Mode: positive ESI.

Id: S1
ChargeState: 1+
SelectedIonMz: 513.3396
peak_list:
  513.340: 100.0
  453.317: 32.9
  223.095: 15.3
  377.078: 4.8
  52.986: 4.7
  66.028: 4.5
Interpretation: Tentative composition C26H50NaO8+. A better scan would help confirm this. Retention time: 285 s.

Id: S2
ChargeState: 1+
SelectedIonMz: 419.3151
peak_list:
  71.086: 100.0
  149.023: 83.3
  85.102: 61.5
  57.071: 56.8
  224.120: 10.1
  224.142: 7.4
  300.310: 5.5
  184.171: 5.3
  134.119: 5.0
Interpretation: C26H43O4+; most likely C26H42O4 as [M+H]+. No structure assigned. Retention time: 312 s.
Annotated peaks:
57.071: C4H9+
71.086: C5H11+
85.102: C6H13+
149.023: C8H5O3+
224.120: C16H16O+•
Ranked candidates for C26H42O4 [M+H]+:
Diisononyl phthalate, CC(C)CCCCCCOC(=O)c1ccccc1C(=O)OCCCCCCC(C)C: 0.30
Bis(3,5,5-trimethylhexyl) phthalate, CC(CCOC(=O)c1ccccc1C(=O)OCCC(C)CC(C)(C)C)CC(C)(C)C: 0.05
bis(2,4-dimethylheptyl) benzene-1,2-dicarboxylate, CCCC(C)CC(C)COC(=O)c1ccccc1C(=O)OCC(C)CC(C)CCC: 0.03
not listed: 0.62

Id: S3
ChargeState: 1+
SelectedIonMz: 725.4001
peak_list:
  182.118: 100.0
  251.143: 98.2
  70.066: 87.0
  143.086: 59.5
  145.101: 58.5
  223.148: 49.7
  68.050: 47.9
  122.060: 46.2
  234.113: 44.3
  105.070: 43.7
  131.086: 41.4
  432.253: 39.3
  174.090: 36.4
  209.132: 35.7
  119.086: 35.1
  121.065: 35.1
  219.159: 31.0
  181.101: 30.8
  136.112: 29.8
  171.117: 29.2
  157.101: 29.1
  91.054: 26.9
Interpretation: Tentative composition C40H57N2O10+. Retention time: 277 s.
Annotated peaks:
68.050: C4H6N+
70.066: C4H8N+
91.054: C7H7+
105.070: C8H9+
119.086: C9H11+
121.065: C8H9O+
122.060: C7H8NO+
131.086: C10H11+
136.112: C9H14N+
143.086: C11H11+
145.101: C11H13+
157.101: C12H13+
171.117: C13H15+
181.101: C14H13+
182.118: C10H16NO2+
209.132: C16H17+
219.159: C11H23O4+
223.148: C17H19+
234.113: C13H16NO3+
251.143: C18H19O+
432.253: C28H34NO3+

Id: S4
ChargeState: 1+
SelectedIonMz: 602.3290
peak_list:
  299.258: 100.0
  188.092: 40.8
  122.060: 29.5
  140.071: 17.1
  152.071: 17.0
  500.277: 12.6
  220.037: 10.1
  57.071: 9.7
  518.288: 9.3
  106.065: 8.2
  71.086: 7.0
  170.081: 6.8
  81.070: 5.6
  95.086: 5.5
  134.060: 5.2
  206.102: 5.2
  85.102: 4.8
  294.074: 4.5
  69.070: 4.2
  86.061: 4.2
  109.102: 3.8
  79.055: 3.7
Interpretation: Low-mass fragments fit 170.081 C8H12NO3+, 152.071 C8H10NO2+, 140.071 C7H10NO2+, 122.060 C7H8NO+, 106.065 C7H8N+, 95.086 C7H11+, 81.070 C6H9+, 71.086 C5H11+, 57.071 C4H9+. Formula candidates: C28H48N3O11+ (100% of fragment height). Retention time: 310 s.

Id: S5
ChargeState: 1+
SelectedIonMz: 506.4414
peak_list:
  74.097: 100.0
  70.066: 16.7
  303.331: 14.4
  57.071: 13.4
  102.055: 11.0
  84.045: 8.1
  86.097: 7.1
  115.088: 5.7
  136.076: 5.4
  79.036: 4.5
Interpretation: Low-mass fragments fit 136.076 C8H10NO+, 102.055 C4H8NO2+, 86.097 C5H12N+, 84.045 C4H6NO+, 74.097 C4H12N+, 70.066 C4H8N+. Possible markers: 70.066 (proline immonium). Formula candidates: C28H60NO6+ (68% of fragment height). Retention time: 306 s.

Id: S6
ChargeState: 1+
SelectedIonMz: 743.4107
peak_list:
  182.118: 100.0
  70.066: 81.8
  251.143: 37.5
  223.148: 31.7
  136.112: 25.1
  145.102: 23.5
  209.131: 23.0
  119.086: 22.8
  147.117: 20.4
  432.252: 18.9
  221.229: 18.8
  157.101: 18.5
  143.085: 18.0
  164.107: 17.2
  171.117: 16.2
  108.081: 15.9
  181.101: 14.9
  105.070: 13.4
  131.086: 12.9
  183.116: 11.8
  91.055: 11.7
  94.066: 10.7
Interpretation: Tentative composition C40H59N2O11+. Retention time: 279 s.
Annotated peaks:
70.066: C4H8N+
91.055: C7H7+
94.066: C6H8N+
105.070: C8H9+
108.081: C7H10N+
119.086: C9H11+
131.086: C10H11+
136.112: C9H14N+
143.085: C11H11+
145.102: C11H13+
147.117: C11H15+
157.101: C12H13+
164.107: C10H14NO+
171.117: C13H15+
181.101: C14H13+
182.118: C10H16NO2+
183.116: C14H15+
223.148: C17H19+
251.143: C18H19O+
432.252: C25H36O6+•

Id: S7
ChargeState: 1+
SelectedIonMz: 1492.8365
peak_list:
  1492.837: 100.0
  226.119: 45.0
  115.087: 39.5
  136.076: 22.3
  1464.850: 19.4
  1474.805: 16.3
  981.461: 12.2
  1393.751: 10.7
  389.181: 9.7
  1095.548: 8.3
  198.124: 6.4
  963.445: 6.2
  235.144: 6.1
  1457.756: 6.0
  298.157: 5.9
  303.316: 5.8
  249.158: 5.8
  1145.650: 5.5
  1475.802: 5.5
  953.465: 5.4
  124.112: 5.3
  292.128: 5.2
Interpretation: [M+H]+ of C74H114N12O20; a weak lead is SNA-60-367-8, CCCCCCCCCCCCCCC(O)CC(=O)NC(CCC(=O)O)C(=O)NC(CCCN)C(=O)NC1Cc2ccc(cc2)OC(=O)C(C(C)C)NC(=O)C(Cc2ccc(O)cc2)NC(=O)C(CCC(N)=O)NC(=O)C2CCCN2C(=O)C(C(C)C)NC(=O)C(CCC(=O)O)NC(=O)C(C(C)O)NC1=O or something close to it. The selected precursor is its M+1 isotope peak. Retention time: 312 s.

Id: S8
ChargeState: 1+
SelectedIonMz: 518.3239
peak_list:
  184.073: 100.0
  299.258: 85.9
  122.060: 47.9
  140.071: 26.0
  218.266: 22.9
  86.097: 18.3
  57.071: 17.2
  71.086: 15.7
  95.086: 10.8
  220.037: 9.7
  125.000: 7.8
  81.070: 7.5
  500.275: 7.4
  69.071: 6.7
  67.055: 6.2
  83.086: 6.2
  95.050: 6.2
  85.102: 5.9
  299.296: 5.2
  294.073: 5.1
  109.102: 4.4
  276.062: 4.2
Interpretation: C26H49NO7P+; most likely C26H48NO7P as [M+H]+. No structure assigned. Class: Glycerophospholipids. Retention time: 310 s.
Annotated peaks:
57.071: C4H9+
67.055: C5H7+
69.071: C5H9+
71.086: C5H11+
81.070: C6H9+
83.086: C6H11+
85.102: C6H13+
86.097: C5H12N+
95.050: C6H7O+
95.086: C7H11+
109.102: C8H13+
122.060: C7H8NO+
125.000: C2H6O4P+
140.071: C7H10NO2+
184.073: C5H15NO4P+
220.037: C7H11NO5P+
294.073: C10H17NO7P+
299.258: C18H35O3+
299.296: C19H39O2+

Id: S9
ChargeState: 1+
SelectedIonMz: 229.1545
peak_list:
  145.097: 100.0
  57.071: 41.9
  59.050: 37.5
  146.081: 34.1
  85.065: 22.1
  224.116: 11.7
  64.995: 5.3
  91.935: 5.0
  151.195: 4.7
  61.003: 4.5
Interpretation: C11H21N2O3+; most likely C11H20N2O3 as [M+H]+. No structure assigned. Retention time: 287 s.
Annotated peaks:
57.071: C4H9+ (loss of C7H12N2O3)
59.050: C3H7O+ (loss of C8H14N2O2)
85.065: C5H9O+ (loss of C6H12N2O2)
145.097: C6H13N2O2+ (loss of C5H8O)
146.081: C6H12NO3+ (loss of C5H9N)
Ranked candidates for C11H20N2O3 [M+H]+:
Oximoaspergillimide, CC(C)CC(=O)NC(=O)C(CC(C)C)=NO: 0.35
not listed: 0.65

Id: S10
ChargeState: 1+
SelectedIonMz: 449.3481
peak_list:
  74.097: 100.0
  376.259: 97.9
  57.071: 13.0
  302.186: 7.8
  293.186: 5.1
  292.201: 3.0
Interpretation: Low-mass fragments fit 74.097 C4H12N+, 57.071 C4H9+. Formula candidates: C25H45N4O3+ (78% of fragment height). Retention time: 300 s.

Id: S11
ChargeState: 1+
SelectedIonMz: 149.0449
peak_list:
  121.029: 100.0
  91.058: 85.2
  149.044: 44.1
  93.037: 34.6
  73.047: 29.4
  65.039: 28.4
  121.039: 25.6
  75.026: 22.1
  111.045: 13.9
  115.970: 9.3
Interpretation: Low-mass fragments fit 121.039 C6H5N2O+. Retention time: 278 s.

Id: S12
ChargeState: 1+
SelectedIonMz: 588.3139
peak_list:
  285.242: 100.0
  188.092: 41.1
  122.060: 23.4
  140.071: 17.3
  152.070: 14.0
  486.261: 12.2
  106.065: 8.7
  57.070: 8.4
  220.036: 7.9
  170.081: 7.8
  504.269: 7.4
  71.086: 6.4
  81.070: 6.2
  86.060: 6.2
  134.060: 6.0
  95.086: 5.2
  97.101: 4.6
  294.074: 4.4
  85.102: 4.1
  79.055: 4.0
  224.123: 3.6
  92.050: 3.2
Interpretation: Tentative composition C25H51NO12P+. Retention time: 297 s.
Annotated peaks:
57.070: C4H9+
71.086: C5H11+
79.055: C6H7+
81.070: C6H9+
85.102: C6H13+
86.060: C4H8NO+
95.086: C7H11+
97.101: C7H13+
106.065: C7H8N+
122.060: C7H8NO+
134.060: C8H8NO+
140.071: C7H10NO2+
152.070: C8H10NO2+
170.081: C8H12NO3+
188.092: C8H14NO4+
285.242: C17H33O3+
294.074: C10H17NO7P+
486.261: C24H41NO7P+ (loss of CH10O5)

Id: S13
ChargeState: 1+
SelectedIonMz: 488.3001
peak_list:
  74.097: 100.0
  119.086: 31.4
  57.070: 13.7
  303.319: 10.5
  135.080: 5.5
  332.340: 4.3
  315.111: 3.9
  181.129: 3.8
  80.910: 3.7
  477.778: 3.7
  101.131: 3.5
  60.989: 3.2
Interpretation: Low-mass fragments fit 119.086 C9H11+, 74.097 C4H12N+, 57.070 C4H9+. Retention time: 299 s.

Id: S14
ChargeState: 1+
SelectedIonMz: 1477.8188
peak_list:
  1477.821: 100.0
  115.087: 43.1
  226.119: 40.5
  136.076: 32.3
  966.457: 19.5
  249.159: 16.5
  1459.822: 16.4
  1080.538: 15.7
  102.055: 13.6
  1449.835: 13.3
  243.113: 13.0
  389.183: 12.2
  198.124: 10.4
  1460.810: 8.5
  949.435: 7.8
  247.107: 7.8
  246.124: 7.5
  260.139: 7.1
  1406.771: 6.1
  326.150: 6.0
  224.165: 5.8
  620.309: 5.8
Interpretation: [M+H]+ of C73H112N12O20; a weak lead is CCCCCCCCCCCCCCC(O)CC(=O)NC(CCC(=O)O)C(=O)NC(CCCN)C(=O)NC1Cc2ccc(cc2)OC(=O)C(C(C)CC)NC(=O)C(Cc2ccc(O)cc2)NC(=O)C(CCC(N)=O)NC(=O)C2CCCN2C(=O)C(C)NC(=O)C(CCC(=O)O)NC(=O)C(C(C)O)NC1=O or something close to it. Class: Peptidomimetics. Retention time: 307 s.
Annotated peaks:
102.055: C4H8NO2+
115.087: C5H11N2O+
136.076: C8H10NO+
198.124: C9H16N3O2+
224.165: C13H22NO2+
226.119: C10H16N3O3+
243.113: C14H15N2O2+
246.124: C13H16N3O2+
247.107: C13H15N2O3+
249.159: C14H21N2O2+
260.139: C14H18N3O2+
326.150: C18H20N3O3+
1406.771: C71H108N9O20+ (loss of C2H5N3)
1477.821: precursor
Ranked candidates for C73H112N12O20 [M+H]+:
CCC(C)CCCCCCCCCCC(O)CC(=O)NC(CCC(=O)O)C(=O)NC(CCCN)C(=O)NC1Cc2ccc(cc2)OC(=O)C(C(C)CC)NC(=O)C(Cc2ccc(O)cc2)NC(=O)C(CCC(N)=O)NC(=O)C2CCCN2C(=O)C(C)NC(=O)C(CCC(=O)O)NC(=O)C(C(C)O)NC1=O: 0.18
CCCCCCCCCCCCCCC(O)CC(=O)NC(CCC(=O)O)C(=O)NC(CCCN)C(=O)NC1Cc2ccc(cc2)OC(=O)C(C(C)CC)NC(=O)C(Cc2ccc(O)cc2)NC(=O)C(CCC(N)=O)NC(=O)C2CCCN2C(=O)C(C)NC(=O)C(CCC(=O)O)NC(=O)C(C(C)O)NC1=O: 0.07
CCCCCCCCCCCC(C)CCC(O)C(=O)NC(CCC(=O)O)C(=O)NC(CCCN)C(=O)NC1Cc2ccc(cc2)OC(=O)C(C(C)CC)NC(=O)C(Cc2ccc(O)cc2)NC(=O)C(CCC(N)=O)NC(=O)C2CCCN2C(=O)C(C)NC(=O)C(CCC(=O)O)NC(=O)C(C(C)O)NC1=O: 0.04
CCC(C)C1NC(=O)C(Cc2ccc(O)cc2)NC(=O)C(CCC(N)=O)NC(=O)C2CCCN2C(=O)C(C)NC(=O)C(CCC(=O)O)NC(=O)C(C(C)O)NC(=O)C(NC(=O)C(CCCN)NC(=O)C(CCC(=O)O)NC(=O)CC(O)CCCCCCCCCCCC(C)C)Cc2ccc(cc2)OC1=O (in silico): 0.03
SNA-60-367-4, CCC1NC(=O)C(CCC(=O)O)NC(=O)C(C(C)O)NC(=O)C(NC(=O)C(CCCN)NC(=O)C(CCC(=O)O)NC(=O)CC(O)CCCCCCCCCCC(C)C)Cc2ccc(cc2)OC(=O)C(C(C)CC)NC(=O)C(Cc2ccc(O)cc2)NC(=O)C(CCC(N)=O)NC(=O)C2CCCN2C1=O: 0.03
not listed: 0.65

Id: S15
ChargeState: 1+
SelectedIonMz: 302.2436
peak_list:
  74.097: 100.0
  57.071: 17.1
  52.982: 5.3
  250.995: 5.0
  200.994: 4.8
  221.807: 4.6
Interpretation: Low-mass fragments fit 74.097 C4H12N+. Formula candidates: C15H32N3O3+ (44% of fragment height). Retention time: 287 s.

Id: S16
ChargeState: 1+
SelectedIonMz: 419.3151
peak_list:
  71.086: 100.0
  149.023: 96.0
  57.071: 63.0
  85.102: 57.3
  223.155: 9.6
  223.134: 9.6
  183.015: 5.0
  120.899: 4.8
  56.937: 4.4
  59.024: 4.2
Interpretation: C26H43O4+; most likely C26H42O4 as [M+H]+. No structure assigned. Retention time: 276 s.
Annotated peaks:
57.071: C4H9+
71.086: C5H11+
85.102: C6H13+
149.023: C8H5O3+
223.134: C13H19O3+ (loss of C13H24O)
Ranked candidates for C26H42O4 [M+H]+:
Diisononyl phthalate, CC(C)CCCCCCOC(=O)c1ccccc1C(=O)OCCCCCCC(C)C: 0.30
Bis(3,5,5-trimethylhexyl) phthalate, CC(CCOC(=O)c1ccccc1C(=O)OCCC(C)CC(C)(C)C)CC(C)(C)C: 0.05
bis(2,4-dimethylheptyl) benzene-1,2-dicarboxylate, CCCC(C)CC(C)COC(=O)c1ccccc1C(=O)OCC(C)CC(C)CCC: 0.03
not listed: 0.62

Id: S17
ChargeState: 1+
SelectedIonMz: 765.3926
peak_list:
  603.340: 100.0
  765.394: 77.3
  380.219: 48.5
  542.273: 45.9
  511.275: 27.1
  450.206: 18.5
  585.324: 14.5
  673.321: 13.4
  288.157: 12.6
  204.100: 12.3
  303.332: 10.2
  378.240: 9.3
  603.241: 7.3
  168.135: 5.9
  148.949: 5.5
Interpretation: [M+Na]+ of C40H58N2O11; a weak lead is CC(C=CC=CC=CCNC(=O)C(CC(C)C)OC1OC(CO)C(O)C(O)C1O)=CC=CC=C(C)C(O)CC(=O)NC(C)=CC=CC=CC(C)C(=O)O or something close to it. Retention time: 281 s.
Annotated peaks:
168.135: C8H19NNaO+
204.100: C10H15NNaO2+
288.157: C15H23NNaO3+
378.240: C23H33NNaO2+
380.219: C22H31NNaO3+
511.275: C24H42NNaO9+•
542.273: C28H41NNaO8+
765.394: precursor
Ranked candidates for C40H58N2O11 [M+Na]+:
CC(C=CC=CC=CCNC(=O)C(CC(C)C)OC1OC(CO)C(O)C(O)C1O)=CC=CC=C(C)C(O)CC(=O)NC(C)=CC=CC=CC(C)C(=O)O: 0.51
not listed: 0.49

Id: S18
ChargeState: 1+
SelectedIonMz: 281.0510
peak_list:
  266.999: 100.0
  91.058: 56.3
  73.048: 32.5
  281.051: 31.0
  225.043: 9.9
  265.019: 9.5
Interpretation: Likely siloxane background ion. Retention time: 292 s.

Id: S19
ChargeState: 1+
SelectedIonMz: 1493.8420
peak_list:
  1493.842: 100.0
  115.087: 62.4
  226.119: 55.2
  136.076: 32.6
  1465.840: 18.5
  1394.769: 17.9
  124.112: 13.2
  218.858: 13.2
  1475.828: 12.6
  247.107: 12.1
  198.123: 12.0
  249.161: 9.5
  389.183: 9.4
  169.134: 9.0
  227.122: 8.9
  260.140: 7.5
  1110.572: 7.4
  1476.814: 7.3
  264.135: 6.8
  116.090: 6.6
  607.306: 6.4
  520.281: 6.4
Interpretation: [M+H]+ of C74H114N12O20; a weak lead is CCCCCCCCCCCCCCCC(O)CC(=O)NC(CCC(=O)O)C(=O)NC(CCCN)C(=O)NC1Cc2ccc(cc2)OC(=O)C(C(C)CC)NC(=O)C(Cc2ccc(O)cc2)NC(=O)C(CCC(N)=O)NC(=O)C2CCCN2C(=O)C(C)NC(=O)C(CCC(=O)O)NC(=O)C(C(C)O)NC1=O or something close to it. Class: Peptidomimetics. The selected precursor is its M+2 isotope peak. Retention time: 306 s.

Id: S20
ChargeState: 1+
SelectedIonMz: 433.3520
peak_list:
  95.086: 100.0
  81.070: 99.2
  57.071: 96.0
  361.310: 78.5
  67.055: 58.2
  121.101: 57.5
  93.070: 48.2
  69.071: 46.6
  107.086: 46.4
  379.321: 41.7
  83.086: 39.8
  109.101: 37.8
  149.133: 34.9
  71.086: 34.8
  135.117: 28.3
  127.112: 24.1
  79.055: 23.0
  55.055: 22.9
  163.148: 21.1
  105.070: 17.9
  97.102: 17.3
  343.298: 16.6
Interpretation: C24H49O6+; most likely C24H48O6 as [M+H]+. No structure assigned. Retention time: 305 s.
Annotated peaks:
55.055: C4H7+
57.071: C4H9+
67.055: C5H7+
69.071: C5H9+
71.086: C5H11+
79.055: C6H7+
81.070: C6H9+
83.086: C6H11+
93.070: C7H9+
95.086: C7H11+
97.102: C7H13+
105.070: C8H9+
107.086: C8H11+
109.101: C8H13+
121.101: C9H13+
127.112: C8H15O+
135.117: C10H15+
149.133: C11H17+
163.148: C12H19+
361.310: C24H41O2+ (loss of H8O4)
379.321: C24H43O3+ (loss of 3 H2O)
Ranked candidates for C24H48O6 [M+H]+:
CCCCCCCC(O)C(O)CCC(O)C(O)CCCCCCCCCCC(=O)O (in silico): 0.06
Tetrasclerol F, CCCCCCCCCC(O)C(O)CCC(O)C(O)CCCCCCCCC(=O)O: 0.04
not listed: 0.90

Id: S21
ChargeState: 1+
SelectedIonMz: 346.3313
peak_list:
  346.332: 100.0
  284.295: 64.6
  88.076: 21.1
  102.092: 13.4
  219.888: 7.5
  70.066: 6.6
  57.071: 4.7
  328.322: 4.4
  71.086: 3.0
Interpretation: [M+H]+ of C20H43NO3; a weak lead is 2-[2-(2-hydroxyethoxy)ethyl-tetradecylamino]ethanol, CCCCCCCCCCCCCCN(CCO)CCOCCO or something close to it. Retention time: 281 s.
Annotated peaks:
57.071: C4H9+
70.066: C4H8N+
71.086: C5H11+
88.076: C4H10NO+
102.092: C5H12NO+
284.295: C18H38NO+ (loss of C2H6O2)
328.322: C20H42NO2+ (loss of H2O)
346.332: precursor
Ranked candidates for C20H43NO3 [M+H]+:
2-[2-(2-hydroxyethoxy)ethyl-tetradecylamino]ethanol, CCCCCCCCCCCCCCN(CCO)CCOCCO: 0.53
not listed: 0.47

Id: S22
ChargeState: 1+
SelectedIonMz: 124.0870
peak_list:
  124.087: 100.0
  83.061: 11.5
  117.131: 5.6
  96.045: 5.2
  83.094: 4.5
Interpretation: The ion is C6H10N3+. Retention time: 295 s.

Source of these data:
The study covers: Botrytis cinerea, Bacillus subtilis
Mass spectrometer: Q Exactive HF
Study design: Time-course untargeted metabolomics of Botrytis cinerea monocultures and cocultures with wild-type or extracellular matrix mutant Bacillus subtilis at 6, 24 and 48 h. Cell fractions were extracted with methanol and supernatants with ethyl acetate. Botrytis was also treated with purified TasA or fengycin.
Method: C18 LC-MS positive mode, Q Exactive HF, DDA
Study: Botrytis-Bacillus - Interaction
Tags: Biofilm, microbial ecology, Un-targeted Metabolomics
